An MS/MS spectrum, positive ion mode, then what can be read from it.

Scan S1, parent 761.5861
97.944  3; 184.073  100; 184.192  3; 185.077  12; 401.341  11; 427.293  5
A weak lead: PC 34:1, C42H82NO8P, [M+H]+. The selected precursor is its M+1 isotope peak. Elutes at 348 s.

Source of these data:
Organism: Rattus norvegicus
Study design: Rats were fed diets differing in starch type (control amylopectin starch, high-amylose resistant starch, whole grain waxy flour, whole grain high-amylose flour). Plasma metabolites, especially indoles and bile salts that gut microbiota may modify, were profiled by mass spectrometry.
Material: plasma
Method: lipidomics CSH MS/MS positive
Group: pooled sample per diet group
Treatment: resistant starch (high-amylose starch)
Dataset: Metabolomics Workbench ST000343 - GNPS - Modification of metabolites by gut microbiota in response to diet
